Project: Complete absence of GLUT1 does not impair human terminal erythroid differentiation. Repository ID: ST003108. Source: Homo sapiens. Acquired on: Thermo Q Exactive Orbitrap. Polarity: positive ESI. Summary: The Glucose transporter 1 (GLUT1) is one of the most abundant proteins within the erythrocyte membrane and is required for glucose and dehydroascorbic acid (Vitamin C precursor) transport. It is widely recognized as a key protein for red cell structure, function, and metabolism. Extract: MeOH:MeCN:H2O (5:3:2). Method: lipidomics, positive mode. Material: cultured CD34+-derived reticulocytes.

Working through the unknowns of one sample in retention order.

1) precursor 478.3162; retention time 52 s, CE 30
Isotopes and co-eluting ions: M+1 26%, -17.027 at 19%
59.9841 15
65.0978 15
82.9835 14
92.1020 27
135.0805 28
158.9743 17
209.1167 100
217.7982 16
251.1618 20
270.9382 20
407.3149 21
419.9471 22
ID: Tentative composition C27H44NO6+. A better scan would help confirm this.

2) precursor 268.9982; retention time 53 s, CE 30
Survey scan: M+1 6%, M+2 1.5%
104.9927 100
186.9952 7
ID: Reads as salt cluster ion (C6H9O6Na4+). A better scan would help confirm this. Estimated probability 0.95.

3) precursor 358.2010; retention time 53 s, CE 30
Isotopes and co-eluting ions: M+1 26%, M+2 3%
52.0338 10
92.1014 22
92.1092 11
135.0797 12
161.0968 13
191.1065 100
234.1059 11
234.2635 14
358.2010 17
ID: Likely Bisphenol A diglycidyl ether, CC(C)(c1ccc(OCC2CO2)cc1)c1ccc(OCC2CO2)cc1 or a close isomer (C21H24O4, [M+NH4]+). A better scan would help confirm this. Estimated probability 0.84.
Chance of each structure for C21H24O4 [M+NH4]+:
- Bisphenol A diglycidyl ether, CC(C)(c1ccc(OCC2CO2)cc1)c1ccc(OCC2CO2)cc1, p=47%
- something else, p=53%

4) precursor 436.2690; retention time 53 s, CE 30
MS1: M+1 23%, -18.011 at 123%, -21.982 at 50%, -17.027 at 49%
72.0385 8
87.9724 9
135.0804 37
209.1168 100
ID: The ion is C24H38NO6+. A better scan would help confirm this.

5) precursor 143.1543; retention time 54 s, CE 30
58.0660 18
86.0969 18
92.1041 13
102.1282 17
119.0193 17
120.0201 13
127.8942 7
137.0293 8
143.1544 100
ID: Main product ions: 102.1282 C6H16N+, 86.0969 C5H12N+, 58.0660 C3H8N+. Tentative composition C8H19N2+. The spectrum may be mixed.

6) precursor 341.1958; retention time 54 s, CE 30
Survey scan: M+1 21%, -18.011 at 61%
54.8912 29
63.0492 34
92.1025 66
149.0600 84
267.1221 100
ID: The ion is C18H29O6+. A better scan would help confirm this.

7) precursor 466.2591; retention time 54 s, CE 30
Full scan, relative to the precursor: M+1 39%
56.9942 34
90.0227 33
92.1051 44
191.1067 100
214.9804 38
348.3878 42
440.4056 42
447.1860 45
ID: The ion is C28H36NO5+. A better scan would help confirm this. Some main peaks are unassigned, so the spectrum may be mixed.

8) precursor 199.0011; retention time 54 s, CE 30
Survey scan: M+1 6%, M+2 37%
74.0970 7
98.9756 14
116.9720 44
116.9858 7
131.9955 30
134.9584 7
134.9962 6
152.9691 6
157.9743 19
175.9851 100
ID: Likely inorganic or metal-containing ion. Estimated probability 0.80.
